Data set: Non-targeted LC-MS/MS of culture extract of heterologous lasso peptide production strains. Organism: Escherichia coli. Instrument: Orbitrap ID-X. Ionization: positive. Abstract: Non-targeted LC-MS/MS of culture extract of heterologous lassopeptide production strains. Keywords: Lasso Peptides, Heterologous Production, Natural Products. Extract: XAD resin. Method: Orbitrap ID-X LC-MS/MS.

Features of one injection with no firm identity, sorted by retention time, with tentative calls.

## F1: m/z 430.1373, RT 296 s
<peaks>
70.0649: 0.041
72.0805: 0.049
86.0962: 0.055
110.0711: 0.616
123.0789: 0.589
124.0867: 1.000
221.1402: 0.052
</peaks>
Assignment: By mass alone: 124.0867 C6H10N3+, 110.0711 C5H8N3+, 86.0962 C5H12N+. Often a marker: 110.0711 (histidine immonium); isomers are possible. Formula candidates: C20H24N5O2S2+ (score 0.47, explains 95%).

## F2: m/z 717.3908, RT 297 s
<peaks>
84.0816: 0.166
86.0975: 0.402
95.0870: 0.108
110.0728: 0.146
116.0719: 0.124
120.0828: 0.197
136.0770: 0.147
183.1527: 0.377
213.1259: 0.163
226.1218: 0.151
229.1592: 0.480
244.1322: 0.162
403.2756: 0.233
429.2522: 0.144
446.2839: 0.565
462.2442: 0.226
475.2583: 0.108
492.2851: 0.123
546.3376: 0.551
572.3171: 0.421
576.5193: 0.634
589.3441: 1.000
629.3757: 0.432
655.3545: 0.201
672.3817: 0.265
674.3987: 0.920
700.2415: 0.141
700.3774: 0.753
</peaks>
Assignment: Likely formula C32H54N8O9 ([M+Na]+, ion C32H54N8NaO9+). Class: Polypeptides. This ion alone may not settle the call. Confidence 0.90.
Peak formulas, by exact mass: m/z 429.2522 C26H34N2NaO2+; m/z 244.1322 C13H16N4O+•; m/z 229.1592 C16H21O+; m/z 213.1259 C13H18NaO+; m/z 84.0816 C5H10N+

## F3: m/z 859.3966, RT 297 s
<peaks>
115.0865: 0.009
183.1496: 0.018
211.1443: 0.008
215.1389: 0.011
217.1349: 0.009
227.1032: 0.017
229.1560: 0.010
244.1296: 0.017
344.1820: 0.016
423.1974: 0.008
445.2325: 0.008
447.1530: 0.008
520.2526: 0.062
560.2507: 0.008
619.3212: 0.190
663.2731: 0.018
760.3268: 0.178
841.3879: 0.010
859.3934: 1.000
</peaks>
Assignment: Likely formula C38H60N8O12 ([M+K]+, ion C38H60KN8O12+). This ion alone may not settle the call. Confidence 0.71.
Peak formulas, by exact mass: m/z 859.3934 precursor; m/z 841.3879 C38H58KN8O11+ (loss of H2O); m/z 760.3268 C33H51KN7O11+ (loss of C5H9NO); m/z 217.1349 C13H22K+; m/z 211.1443 C11H19N2O2+; m/z 183.1496 C10H19N2O+; m/z 115.0865 C5H11N2O+

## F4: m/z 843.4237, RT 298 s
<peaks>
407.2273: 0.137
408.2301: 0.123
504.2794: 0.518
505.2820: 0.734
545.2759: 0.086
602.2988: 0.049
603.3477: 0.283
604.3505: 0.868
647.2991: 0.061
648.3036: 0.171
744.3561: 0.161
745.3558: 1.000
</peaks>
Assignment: Likely formula C38H60N8O12 ([M+Na]+, ion C38H60N8NaO12+). This ion alone may not settle the call. Confidence 0.87.

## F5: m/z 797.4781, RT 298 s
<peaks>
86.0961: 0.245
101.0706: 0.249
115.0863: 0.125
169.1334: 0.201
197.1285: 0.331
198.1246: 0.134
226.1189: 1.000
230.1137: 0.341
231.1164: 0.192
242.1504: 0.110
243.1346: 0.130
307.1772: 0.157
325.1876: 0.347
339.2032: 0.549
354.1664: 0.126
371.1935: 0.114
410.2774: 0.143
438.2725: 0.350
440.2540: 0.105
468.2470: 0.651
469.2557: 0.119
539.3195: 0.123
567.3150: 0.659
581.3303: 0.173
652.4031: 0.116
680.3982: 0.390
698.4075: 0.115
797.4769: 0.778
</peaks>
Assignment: Likely formula C37H64N8O11 ([M+H]+, ion C37H65N8O11+). Confidence 0.83.
Peak formulas, by exact mass: m/z 797.4769 precursor; m/z 698.4075 C32H56N7O10+ (loss of C5H9NO); m/z 469.2557 C23H37N2O8+; m/z 440.2540 C25H34N3O4+; m/z 438.2725 C21H36N5O5+; m/z 410.2774 C20H36N5O4+; m/z 307.1772 C15H23N4O3+; m/z 242.1504 C11H20N3O3+; m/z 230.1137 C9H16N3O4+; m/z 226.1189 C10H16N3O3+; m/z 198.1246 C9H16N3O2+; m/z 197.1285 C10H17N2O2+; m/z 169.1334 C9H17N2O+; m/z 115.0863 C5H11N2O+; m/z 101.0706 C4H9N2O+; m/z 86.0961 C5H12N+

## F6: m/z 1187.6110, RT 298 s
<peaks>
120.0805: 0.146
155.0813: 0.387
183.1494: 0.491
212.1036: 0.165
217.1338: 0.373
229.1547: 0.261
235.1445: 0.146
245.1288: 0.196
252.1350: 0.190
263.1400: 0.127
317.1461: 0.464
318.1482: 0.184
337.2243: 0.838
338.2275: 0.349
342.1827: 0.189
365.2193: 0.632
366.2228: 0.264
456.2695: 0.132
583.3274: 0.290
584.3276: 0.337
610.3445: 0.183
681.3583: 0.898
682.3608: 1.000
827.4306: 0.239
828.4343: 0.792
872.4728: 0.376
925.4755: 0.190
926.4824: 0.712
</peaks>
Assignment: Likely formula C58H82N12O15 ([M+H]+, ion C58H83N12O15+). This scan alone may not settle the call. Confidence 0.75.
Peak formulas, by exact mass: m/z 337.2243 C17H29N4O3+; m/z 263.1400 C14H19N2O3+; m/z 252.1350 C12H18N3O3+; m/z 245.1288 C14H17N2O2+; m/z 235.1445 C13H19N2O2+; m/z 229.1547 C11H21N2O3+; m/z 217.1338 C13H17N2O+; m/z 212.1036 C9H14N3O3+; m/z 183.1494 C10H19N2O+; m/z 155.0813 C7H11N2O2+; m/z 120.0805 C8H10N+

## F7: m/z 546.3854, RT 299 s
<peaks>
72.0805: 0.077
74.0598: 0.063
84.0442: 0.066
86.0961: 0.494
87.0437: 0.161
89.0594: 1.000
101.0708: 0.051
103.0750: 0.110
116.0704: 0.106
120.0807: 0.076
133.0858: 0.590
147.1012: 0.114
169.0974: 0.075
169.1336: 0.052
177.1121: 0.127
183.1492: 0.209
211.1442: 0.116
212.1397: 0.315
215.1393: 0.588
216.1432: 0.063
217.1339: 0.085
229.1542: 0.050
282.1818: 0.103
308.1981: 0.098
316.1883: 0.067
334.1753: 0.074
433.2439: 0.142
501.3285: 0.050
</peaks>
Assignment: Composition C25H56NO11+; not identified further. This scan alone may not settle the call. Confidence 0.93.
Peak formulas, by exact mass: m/z 501.3285 C23H49O11+ (loss of C2H7N); m/z 282.1818 C16H26O4+•; m/z 177.1121 C8H17O4+; m/z 147.1012 C7H15O3+; m/z 103.0750 C5H11O2+; m/z 89.0594 C4H9O2+; m/z 87.0437 C4H7O2+

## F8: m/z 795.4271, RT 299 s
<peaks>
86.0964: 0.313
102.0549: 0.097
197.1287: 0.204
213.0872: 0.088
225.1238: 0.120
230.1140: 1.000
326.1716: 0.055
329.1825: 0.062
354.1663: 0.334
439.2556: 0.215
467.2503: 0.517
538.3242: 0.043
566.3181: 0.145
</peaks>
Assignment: Likely formula C36H58N8O12 ([M+H]+, ion C36H59N8O12+). Confidence 0.76.
Possible structures for C36H58N8O12 [M+H]+ (probability): CCC(C)C(NC(=O)C(CCC(=O)O)NC(=O)C(CC(C)C)NC(=O)C1CCC(=O)N1)C(=O)NC(C(=O)N1CCCC1C(=O)NC(CC(N)=O)C(=O)O)C(C)C (in silico) 8%; CCC(C)C(NC(=O)C1CCC(=O)N1)C(=O)NC(CCC(=O)O)C(=O)NC(C(=O)NC(C(=O)N1CCCC1C(=O)NC(CC(N)=O)C(=O)O)C(C)C)C(C)CC (in silico) 3%; something else 89%
Peak formulas, by exact mass: m/z 225.1238 C11H17N2O3+; m/z 213.0872 C9H13N2O4+; m/z 197.1287 C10H17N2O2+; m/z 102.0549 C4H8NO2+; m/z 86.0964 C5H12N+

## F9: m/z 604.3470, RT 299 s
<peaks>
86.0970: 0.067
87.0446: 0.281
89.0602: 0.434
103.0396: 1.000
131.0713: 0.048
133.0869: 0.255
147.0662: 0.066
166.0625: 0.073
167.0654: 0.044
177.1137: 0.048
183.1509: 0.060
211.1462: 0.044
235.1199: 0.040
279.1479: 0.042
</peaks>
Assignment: Composition C29H46N7O7+; not identified further. This scan alone may not settle the call. Confidence 0.96.
Peak formulas, by exact mass: m/z 235.1199 C11H15N4O2+; m/z 167.0654 C4H11N2O5+; m/z 131.0713 C6H11O3+; m/z 103.0396 C4H7O3+; m/z 87.0446 C4H7O2+; m/z 86.0970 C5H12N+

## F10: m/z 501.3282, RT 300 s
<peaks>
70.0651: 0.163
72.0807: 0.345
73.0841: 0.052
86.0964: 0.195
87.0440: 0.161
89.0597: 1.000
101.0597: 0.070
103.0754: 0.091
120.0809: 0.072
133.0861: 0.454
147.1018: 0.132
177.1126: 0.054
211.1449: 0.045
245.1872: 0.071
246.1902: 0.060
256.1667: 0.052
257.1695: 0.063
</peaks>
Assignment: By mass alone: 147.1018 C7H15O3+, 120.0809 C8H10N+, 103.0754 C5H11O2+, 101.0597 C5H9O2+, 89.0597 C4H9O2+, 87.0440 C4H7O2+, 86.0964 C5H12N+, 72.0807 C4H10N+, 70.0651 C4H8N+. Often a marker: 89.0597 (polyethylene glycol unit), 86.0964 (leucine or isoleucine immonium), 70.0651 (proline immonium); isomers are possible.

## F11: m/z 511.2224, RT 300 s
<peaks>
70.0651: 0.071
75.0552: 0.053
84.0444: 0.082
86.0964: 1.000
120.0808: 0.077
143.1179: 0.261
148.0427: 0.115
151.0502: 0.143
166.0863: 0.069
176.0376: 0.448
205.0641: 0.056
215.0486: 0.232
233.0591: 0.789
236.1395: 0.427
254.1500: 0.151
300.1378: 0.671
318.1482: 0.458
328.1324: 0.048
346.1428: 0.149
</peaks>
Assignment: By mass alone: 143.1179 C7H15N2O+, 120.0808 C8H10N+, 86.0964 C5H12N+, 84.0444 C4H6NO+, 75.0552 C2H7N2O+, 70.0651 C4H8N+. Often a marker: 86.0964 (leucine or isoleucine immonium); isomers are possible. Formula candidates: C23H35N4O7S+ (score 0.23, explains 100%).

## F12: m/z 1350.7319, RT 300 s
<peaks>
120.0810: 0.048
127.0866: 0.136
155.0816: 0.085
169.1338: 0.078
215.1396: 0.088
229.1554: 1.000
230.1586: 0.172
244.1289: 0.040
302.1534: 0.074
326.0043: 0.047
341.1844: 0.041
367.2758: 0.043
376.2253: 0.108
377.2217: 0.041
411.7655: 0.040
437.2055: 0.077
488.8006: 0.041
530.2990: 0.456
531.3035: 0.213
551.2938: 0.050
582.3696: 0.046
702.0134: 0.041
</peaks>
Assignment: By mass alone: 169.1338 C9H17N2O+, 155.0816 C7H11N2O2+, 127.0866 C6H11N2O+.

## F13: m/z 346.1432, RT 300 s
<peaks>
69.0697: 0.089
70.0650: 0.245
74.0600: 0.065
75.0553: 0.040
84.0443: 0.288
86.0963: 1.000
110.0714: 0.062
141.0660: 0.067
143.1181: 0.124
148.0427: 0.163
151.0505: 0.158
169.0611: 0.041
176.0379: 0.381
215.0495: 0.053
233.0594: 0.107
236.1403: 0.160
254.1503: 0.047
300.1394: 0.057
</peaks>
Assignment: Formula candidates: C14H24N3O5S+ (score 0.78, explains 91%). The first would be C14H23N3O5S as [M+H]+. Under C14H24N3O5S+: assigned ions: 254.1503 C12H20N3O3+, 236.1403 C12H18N3O2+, 233.0594 C8H13N2O4S+, 215.0495 C8H11N2O3S+, 176.0379 C6H10NO3S+, 169.0611 C7H9N2O3+, 151.0505 C7H7N2O2+, 148.0427 C5H10NO2S+, 143.1181 C7H15N2O+, 141.0660 C6H9N2O2+, 110.0714 C5H8N3+, 86.0963 C5H12N+, 84.0443 C4H6NO+, 75.0553 C2H7N2O+, 74.0600 C3H8NO+, 70.0650 C4H8N+, 69.0697 C5H9+.

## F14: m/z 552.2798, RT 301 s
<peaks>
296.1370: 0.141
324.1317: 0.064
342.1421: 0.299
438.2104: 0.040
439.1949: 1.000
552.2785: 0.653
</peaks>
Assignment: [M+Na]+ of C27H39N5O6; a weak lead is CC(C)CC(NC(=O)C1CCCN1C(=O)C(Cc1ccccc1)NC(=O)C1CCCN1C(=O)CN)C(=O)O or something close to it. Class: Polypeptides. Confidence 0.52.
Possible structures for C27H39N5O6 [M+Na]+ (probability): CCC(C)C(NC(=O)C1CCCN1C(=O)C(Cc1ccccc1)NC(=O)C1CCCN1C(=O)CN)C(=O)O 30%; CC(C)CC(NC(=O)C1CCCN1C(=O)C(Cc1ccccc1)NC(=O)C1CCCN1C(=O)CN)C(=O)O 19%; something else 51%
Peak formulas, by exact mass: m/z 552.2785 precursor; m/z 439.1949 C21H28N4NaO5+; m/z 438.2104 C21H29N5NaO4+; m/z 296.1370 C15H19N3NaO2+

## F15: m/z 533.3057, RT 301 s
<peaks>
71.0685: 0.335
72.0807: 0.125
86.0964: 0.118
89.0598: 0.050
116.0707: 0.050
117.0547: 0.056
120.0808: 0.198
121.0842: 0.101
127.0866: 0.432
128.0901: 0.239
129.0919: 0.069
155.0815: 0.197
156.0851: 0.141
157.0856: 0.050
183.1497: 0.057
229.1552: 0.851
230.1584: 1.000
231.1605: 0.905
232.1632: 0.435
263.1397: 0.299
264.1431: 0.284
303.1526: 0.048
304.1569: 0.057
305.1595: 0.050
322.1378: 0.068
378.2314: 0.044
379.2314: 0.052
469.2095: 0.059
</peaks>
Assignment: Best ion formula, uncertain: C24H42N6NaO6+. This ion alone may not settle the call. Confidence 0.58.
Peak formulas, by exact mass: m/z 378.2314 C13H33N5NaO6+; m/z 322.1378 C13H21N3NaO5+; m/z 305.1595 C13H22N4NaO3+; m/z 303.1526 C11H24N2NaO6+; m/z 264.1431 C10H19N5NaO2+; m/z 231.1605 C13H19N4+; m/z 230.1584 C7H21N5NaO2+; m/z 229.1552 C11H21N2O3+; m/z 183.1497 C10H19N2O+; m/z 155.0815 C7H11N2O2+; m/z 127.0866 C6H11N2O+; m/z 120.0808 C8H10N+; m/z 117.0547 C5H9O3+; m/z 116.0707 C5H10NO2+; m/z 86.0964 C5H12N+; m/z 72.0807 C4H10N+

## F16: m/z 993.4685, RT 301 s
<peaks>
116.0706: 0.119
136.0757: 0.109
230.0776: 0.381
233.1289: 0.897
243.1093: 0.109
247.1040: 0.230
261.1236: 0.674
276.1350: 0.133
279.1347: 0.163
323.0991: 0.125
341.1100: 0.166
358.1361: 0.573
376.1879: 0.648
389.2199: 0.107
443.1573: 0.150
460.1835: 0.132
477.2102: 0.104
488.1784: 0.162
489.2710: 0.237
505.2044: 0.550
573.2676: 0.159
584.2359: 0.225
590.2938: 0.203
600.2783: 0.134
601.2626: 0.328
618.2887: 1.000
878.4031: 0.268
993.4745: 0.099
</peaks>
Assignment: Likely formula C47H64N10O14 ([M+H]+, ion C47H65N10O14+). Confidence 0.74.
Peak formulas, by exact mass: m/z 993.4745 precursor; m/z 878.4031 C42H56N9O12+; m/z 276.1350 C14H18N3O3+; m/z 261.1236 C14H17N2O3+; m/z 247.1040 C8H15N4O5+; m/z 233.1289 C13H17N2O2+; m/z 230.0776 C8H12N3O5+; m/z 136.0757 C8H10NO+; m/z 116.0706 C5H10NO2+

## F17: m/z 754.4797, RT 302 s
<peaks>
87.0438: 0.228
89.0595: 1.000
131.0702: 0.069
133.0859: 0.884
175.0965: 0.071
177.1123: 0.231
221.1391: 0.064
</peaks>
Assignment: [M+NH4]+ of C33H68O17; a weak lead is OCCCOCCOCCOCCOCCOCCOCCOCCOCCOCCOCCOCCOCCOCCOCCOCCO or something close to it. Confidence 0.51.
Possible structures for C33H68O17 [M+NH4]+ (probability): COCCOCCOCCOCCOCCOCCOCCOCCOCCOCCOCCOCCOCCOCCOCCOCCO 30%; OCCCOCCOCCOCCOCCOCCOCCOCCOCCOCCOCCOCCOCCOCCOCCOCCO 4%; something else 66%
Peak formulas, by exact mass: m/z 221.1391 C10H21O5+; m/z 177.1123 C8H17O4+; m/z 175.0965 C8H15O4+; m/z 131.0702 C6H11O3+; m/z 89.0595 C4H9O2+; m/z 87.0438 C4H7O2+

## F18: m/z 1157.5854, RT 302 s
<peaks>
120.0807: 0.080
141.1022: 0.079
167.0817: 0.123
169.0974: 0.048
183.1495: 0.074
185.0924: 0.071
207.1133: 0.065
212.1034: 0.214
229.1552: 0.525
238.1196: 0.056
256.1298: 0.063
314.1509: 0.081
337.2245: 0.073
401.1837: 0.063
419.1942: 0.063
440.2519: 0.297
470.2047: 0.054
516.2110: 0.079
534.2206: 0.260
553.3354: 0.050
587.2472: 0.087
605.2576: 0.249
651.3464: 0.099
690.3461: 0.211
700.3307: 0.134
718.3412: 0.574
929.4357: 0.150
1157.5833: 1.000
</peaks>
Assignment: Best ion formula, uncertain: C53H81N12O17+. Confidence 0.56.
Peak formulas, by exact mass: m/z 1157.5833 precursor; m/z 337.2245 C17H29N4O3+; m/z 314.1509 C17H20N3O3+; m/z 238.1196 C11H16N3O3+; m/z 229.1552 C11H21N2O3+; m/z 212.1034 C9H14N3O3+; m/z 207.1133 C11H15N2O2+; m/z 185.0924 C8H13N2O3+; m/z 183.1495 C10H19N2O+; m/z 169.0974 C8H13N2O2+; m/z 167.0817 C8H11N2O2+; m/z 141.1022 C7H13N2O+; m/z 120.0807 C8H10N+

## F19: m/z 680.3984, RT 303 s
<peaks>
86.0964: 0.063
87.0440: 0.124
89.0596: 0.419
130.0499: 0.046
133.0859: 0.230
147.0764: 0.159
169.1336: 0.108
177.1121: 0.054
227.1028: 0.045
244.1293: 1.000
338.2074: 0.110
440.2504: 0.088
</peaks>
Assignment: Likely formula C32H53N7O9 ([M+H]+, ion C32H54N7O9+). This scan alone may not settle the call. Confidence 0.77.
Peak formulas, by exact mass: m/z 440.2504 C20H34N5O6+; m/z 338.2074 C17H28N3O4+; m/z 244.1293 C10H18N3O4+; m/z 227.1028 C10H15N2O4+; m/z 169.1336 C9H17N2O+; m/z 147.0764 C5H11N2O3+; m/z 130.0499 C5H8NO3+; m/z 87.0440 C4H7O2+; m/z 86.0964 C5H12N+
